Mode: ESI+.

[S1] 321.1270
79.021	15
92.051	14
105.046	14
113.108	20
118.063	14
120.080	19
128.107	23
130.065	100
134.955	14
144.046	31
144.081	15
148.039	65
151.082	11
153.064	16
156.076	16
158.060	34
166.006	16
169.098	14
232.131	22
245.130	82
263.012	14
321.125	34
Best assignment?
Ion formula C19H17N2O3+; adduct and structure open. A better scan would help confirm this. Retention time: 2.8 min.

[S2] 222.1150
77.039	9	C6H5+
79.021	8
91.054	11	C7H7+
95.010	9
102.046	7
103.053	21	C8H7+
105.045	16
107.051	7
108.081	6	C7H10N+
113.967	6
120.081	100	C8H10N+
121.065	21	C8H9O+
134.929	8
138.017	6
159.968	8
163.039	8	C9H7O3+ (C3H9N lost)
165.052	13
166.087	7	C9H12NO2+ (C3H4O lost)
167.089	6
171.042	6
182.063	6
201.039	6
Annotation?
Likely formula C12H15NO3 ([M+H]+, ion C12H16NO3+). Confidence 0.80. Retention time: 2.8 min.

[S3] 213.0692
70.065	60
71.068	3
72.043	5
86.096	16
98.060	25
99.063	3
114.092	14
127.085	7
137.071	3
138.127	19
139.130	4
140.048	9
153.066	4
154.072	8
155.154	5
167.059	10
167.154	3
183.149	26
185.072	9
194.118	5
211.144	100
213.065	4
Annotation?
Low-mass fragments fit 114.092 C6H12NO+, 86.096 C5H12N+, 70.065 C4H8N+. Often a marker: 86.096 (leucine or isoleucine immonium), 70.065 (proline immonium); isomers are possible. Retention time: 2.8 min.

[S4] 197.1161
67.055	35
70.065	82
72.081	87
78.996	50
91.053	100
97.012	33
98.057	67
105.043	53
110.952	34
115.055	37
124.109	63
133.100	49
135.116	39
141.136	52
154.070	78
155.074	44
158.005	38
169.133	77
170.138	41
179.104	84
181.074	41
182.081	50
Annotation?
Precursor loses H2O to 179.104. Low-mass fragments fit 135.116 C10H15+, 133.100 C10H13+, 72.081 C4H10N+, 67.055 C5H7+. Retention time: 2.8 min.

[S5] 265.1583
55.054	8	C4H7+
69.070	5	C5H9+
77.038	6	C6H5+
83.085	8	C6H11+
91.054	6	C7H7+
92.049	16	C6H6N+
93.070	4	C7H9+
94.065	52	C6H8N+
95.049	7	C6H7O+
95.069	5
105.045	24	C6H5N2+
111.080	10	C7H11O+
120.044	13	C7H6NO+
121.065	9	C8H9O+
139.075	31	C8H11O2+
144.102	8	C7H14NO2+
154.086	5	C8H12NO2+
157.086	6	C8H13O3+
172.097	18	C8H14NO3+ (C6H7N lost)
204.138	14	C13H18NO+ (CH3NO2 lost)
232.133	100
233.136	19
Best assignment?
[M+H]+ of C14H20N2O3; best candidate, uncertain: Vorinostat, O=C(CCCCCCC(=O)Nc1ccccc1)NO. Class: Benzene and substituted derivatives. Confidence 0.50. Retention time: 2.9 min.
Possible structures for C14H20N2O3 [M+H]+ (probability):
50% Vorinostat, O=C(CCCCCCC(=O)Nc1ccccc1)NO
50% something else

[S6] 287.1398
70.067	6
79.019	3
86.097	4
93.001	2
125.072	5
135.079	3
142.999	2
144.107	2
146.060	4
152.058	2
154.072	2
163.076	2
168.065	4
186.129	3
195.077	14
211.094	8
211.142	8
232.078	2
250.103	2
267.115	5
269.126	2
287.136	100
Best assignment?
Ion formula C14H20N2NaO3+; adduct and structure open. Another ion of the same compound would help confirm this. Retention time: 2.9 min.

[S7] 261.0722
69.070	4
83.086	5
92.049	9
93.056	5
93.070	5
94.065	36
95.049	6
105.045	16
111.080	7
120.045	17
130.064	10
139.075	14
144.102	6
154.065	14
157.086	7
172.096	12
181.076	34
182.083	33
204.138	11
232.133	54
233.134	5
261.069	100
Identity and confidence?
Low-mass fragments fit 157.086 C8H13O3+, 95.049 C6H7O+, 93.070 C7H9+, 83.086 C6H11+, 69.070 C5H9+. Retention time: 3.0 min.

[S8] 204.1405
55.053	5	C4H7+
65.039	5	C5H5+
69.069	7	C5H9+
71.077	4
77.039	18	C6H5+
92.049	21	C6H6N+
93.058	7
94.066	53	C6H8N+
95.049	9	C6H7O+
95.071	5
103.053	7	C8H7+
104.048	4	C7H6N+
105.044	49
106.051	6
120.044	100	C7H6NO+ (C6H12 lost)
121.048	12
138.128	4	C9H16N+ (C4H2O lost)
144.046	5
148.075	6	C9H10NO+ (C4H8 lost)
158.061	5
169.987	5
204.139	23	C13H18NO+ precursor
Annotation?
Likely formula C13H17NO ([M+H]+, ion C13H18NO+). Class: Benzene and substituted derivatives. Confidence 0.72. Retention time: 3.0 min.

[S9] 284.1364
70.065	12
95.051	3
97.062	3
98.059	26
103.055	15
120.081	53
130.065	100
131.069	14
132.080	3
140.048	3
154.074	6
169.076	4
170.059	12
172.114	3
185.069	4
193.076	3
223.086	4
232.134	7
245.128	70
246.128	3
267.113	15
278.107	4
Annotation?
Low-mass fragments fit 130.065 C9H8N+, 120.081 C8H10N+, 70.065 C4H8N+. Often a marker: 130.065 (indole methylene), 120.081 (phenylalanine immonium); isomers are possible. Retention time: 3.1 min.

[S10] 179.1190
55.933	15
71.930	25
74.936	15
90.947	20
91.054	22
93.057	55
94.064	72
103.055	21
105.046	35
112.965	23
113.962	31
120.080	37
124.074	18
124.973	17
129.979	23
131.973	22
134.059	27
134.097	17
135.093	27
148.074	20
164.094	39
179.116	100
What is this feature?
Precursor loses CH5N to 148.074, C2H7N to 134.059. Low-mass fragments fit 134.097 C9H12N+, 103.055 C8H7+, 94.064 C6H8N+, 91.054 C7H7+. Often a marker: 91.054 (benzyl or tropylium); isomers are possible. Ranked ion formulas (unconfirmed): C10H15N2O+ (score 0.19, explains 45%). Retention time: 3.2 min.

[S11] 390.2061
84.044	7	C4H6NO+
86.097	33	C5H12N+
91.061	12
107.050	15
120.080	100	C8H10N+
121.083	11
132.079	7
132.102	21	C6H14NO2+
146.060	7	C9H8NO+
166.087	37	C9H12NO2+
180.117	7
197.128	51	C10H17N2O2+
199.174	14
220.067	11
227.175	11	C12H23N2O2+
231.113	17	C13H15N2O2+
232.136	15
233.133	8	C18H17+
237.087	14	C11H13N2O4+
279.167	7
280.168	7	C19H22NO+
303.101	8
Annotation?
Likely formula C20H27N3O5 ([M+H]+, ion C20H28N3O5+). Confidence 0.80. Retention time: 3.2 min.
Possible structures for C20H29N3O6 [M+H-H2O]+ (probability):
7% Glu-Leu-Phe, CC(C)CC(NC(=O)C(N)CCC(=O)O)C(=O)NC(Cc1ccccc1)C(=O)O
4% Phe-Leu-Glu, CC(C)CC(NC(=O)C(N)Cc1ccccc1)C(=O)NC(CCC(=O)O)C(=O)O
89% something else

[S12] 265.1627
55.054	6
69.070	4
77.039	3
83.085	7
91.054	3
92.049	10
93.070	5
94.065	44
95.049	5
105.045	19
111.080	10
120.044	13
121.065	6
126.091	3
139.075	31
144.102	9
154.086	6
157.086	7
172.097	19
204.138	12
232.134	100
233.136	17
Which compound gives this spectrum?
Low-mass fragments fit 121.065 C8H9O+, 94.065 C6H8N+, 83.085 C6H11+, 55.054 C4H7+. Retention time: 3.2 min.

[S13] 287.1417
55.054	28	C4H7+
86.096	34	C5H12N+
93.047	18
98.060	28	C5H8NO+
107.053	18
107.085	28	C8H11+
120.083	37
128.107	95	C7H14NO+
130.065	100	C9H8N+
131.069	46
132.101	38	C6H14NO2+
140.031	18
152.946	17
153.064	23
156.103	20
157.076	18	C10H9N2+
195.074	23
197.092	31	C9H13N2O3+ (C7H6 lost)
208.093	22
245.129	79	C14H17N2O2+ (C2H2O lost)
262.903	18
268.115	18
Annotation?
Likely formula C16H18N2O3 ([M+H]+, ion C16H19N2O3+). Confidence 0.76. Retention time: 3.3 min.

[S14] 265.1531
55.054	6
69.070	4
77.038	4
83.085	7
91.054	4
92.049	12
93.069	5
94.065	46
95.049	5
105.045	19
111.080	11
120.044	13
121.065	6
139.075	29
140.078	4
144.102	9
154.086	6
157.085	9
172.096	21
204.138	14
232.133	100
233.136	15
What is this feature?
Low-mass fragments fit 94.065 C6H8N+, 93.069 C7H9+, 92.049 C6H6N+, 83.085 C6H11+, 55.054 C4H7+. Retention time: 3.3 min.

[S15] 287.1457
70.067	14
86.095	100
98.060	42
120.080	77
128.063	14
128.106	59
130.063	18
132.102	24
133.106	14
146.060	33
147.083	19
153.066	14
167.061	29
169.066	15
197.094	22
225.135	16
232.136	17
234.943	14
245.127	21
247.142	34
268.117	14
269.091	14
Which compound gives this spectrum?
Low-mass fragments fit 86.095 C5H12N+. Often a marker: 86.095 (leucine or isoleucine immonium); isomers are possible. Ranked ion formulas (unconfirmed): C13H23N2O3S+ (score 0.19, explains 67%). Retention time: 3.3 min.

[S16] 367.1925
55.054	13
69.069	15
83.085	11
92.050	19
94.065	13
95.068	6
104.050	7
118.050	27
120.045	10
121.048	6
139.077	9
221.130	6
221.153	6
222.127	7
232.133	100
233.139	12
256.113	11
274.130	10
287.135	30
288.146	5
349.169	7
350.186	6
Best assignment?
Low-mass fragments fit 118.050 C4H8NO3+, 104.050 C7H6N+, 94.065 C6H8N+, 92.050 C6H6N+, 83.085 C6H11+, 69.069 C5H9+, 55.054 C4H7+. Retention time: 3.4 min.

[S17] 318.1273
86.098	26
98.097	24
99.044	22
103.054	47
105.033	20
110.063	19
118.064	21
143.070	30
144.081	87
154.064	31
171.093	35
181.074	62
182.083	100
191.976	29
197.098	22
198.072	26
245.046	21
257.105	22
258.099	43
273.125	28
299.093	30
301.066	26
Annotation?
Ranked ion formulas (unconfirmed): C16H17FN3O3+ (score 0.54, explains 78%). Top candidate: [M+H]+ of C16H16FN3O3. Assuming C16H17FN3O3+: fragment formulas: 198.072 C13H9FN+, 197.098 C11H14FO2+, 171.093 C8H12FN2O+, 154.064 C11H8N+, 143.070 C7H11O3+, 118.064 C8H8N+, 99.044 C5H7O2+, 98.097 C6H12N+. Retention time: 3.5 min.

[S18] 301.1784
69.073	8
72.081	17	C4H10N+
86.095	12
91.057	8
94.064	14
95.050	13	C6H7O+
103.057	10
105.046	11	C6H5N2+
105.070	8	C8H9+
130.064	100	C9H8N+
131.068	9
132.102	39	C6H14NO2+
142.086	21	C7H12NO2+
170.031	8
175.968	8
233.095	9
233.983	8
237.120	8
245.130	8
258.114	9
267.915	8
285.127	13
Annotation?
Tentative composition C14H25N2O5+. Confidence 0.54. Retention time: 3.5 min.

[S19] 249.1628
83.085	10	C6H11+
92.050	17	C6H6N+
94.065	40	C6H8N+
103.053	8	C8H7+
105.044	25	C6H5N2+
110.096	7	C7H12N+
111.080	29	C7H11O+
120.044	19	C7H6NO+
120.081	16	C8H10N+
121.064	9	C8H9O+
128.107	35	C7H14NO+
138.091	20	C8H12NO+
139.075	76	C8H11O2+
140.079	7
154.086	8	C8H12NO2+ (C6H9N lost)
156.102	47	C8H14NO2+ (C6H7N lost)
157.086	10
157.103	8
174.127	7	C12H16N+ (C2H5NO2 lost)
204.138	15	C13H18NO+ (CH3NO lost)
232.133	100	C14H18NO2+ (NH3 lost)
233.135	16
Identity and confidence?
[M+H]+ of C14H20N2O2; best candidate, uncertain: N'-phenyloctanediamide, NC(=O)CCCCCCC(=O)Nc1ccccc1. Class: Benzene and substituted derivatives. Confidence 0.66. Retention time: 3.5 min.
Possible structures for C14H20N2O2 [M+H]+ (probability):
66% N'-phenyloctanediamide, NC(=O)CCCCCCC(=O)Nc1ccccc1
34% something else

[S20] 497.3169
83.085	2
94.065	5	C6H8N+
111.080	6	C7H11O+
120.045	3
128.106	11	C7H14NO+
138.091	8	C8H12NO+
139.075	18	C8H11O2+
156.101	42	C8H14NO2+
157.105	4
174.113	3
204.138	3
232.133	48	C14H18NO2+
233.137	7
249.160	100	C14H21N2O2+
250.163	13
Best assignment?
Tentative composition C28H41N4O4+. Confidence 0.51. Retention time: 3.6 min.

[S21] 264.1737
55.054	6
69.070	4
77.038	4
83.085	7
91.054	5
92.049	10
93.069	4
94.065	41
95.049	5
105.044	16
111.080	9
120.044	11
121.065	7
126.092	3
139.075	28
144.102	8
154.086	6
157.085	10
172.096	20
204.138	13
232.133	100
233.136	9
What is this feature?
Likely formula C14H21N3O2 ([M+H]+, ion C14H22N3O2+). Retention time: 3.7 min.

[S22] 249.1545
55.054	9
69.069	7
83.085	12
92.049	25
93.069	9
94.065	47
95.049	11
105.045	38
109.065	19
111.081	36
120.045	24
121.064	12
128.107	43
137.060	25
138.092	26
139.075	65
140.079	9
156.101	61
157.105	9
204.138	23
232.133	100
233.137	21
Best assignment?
Unassigned. Retention time: 3.8 min.

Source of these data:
Mass spectrometer: Xevo G2 Q-Tof
Study design: Saprobic Stachybotrys fungi isolated from semi-arid regions of Brazil were cultured with different additives, likely to induce spirolactam/spirolactone metabolites. Each treatment has a matching blank (medium) sample.
Sample metadata: treatment: SAHA (HDAC inhibitor); run type: medium control
Title: Stachybotrys at
MassIVE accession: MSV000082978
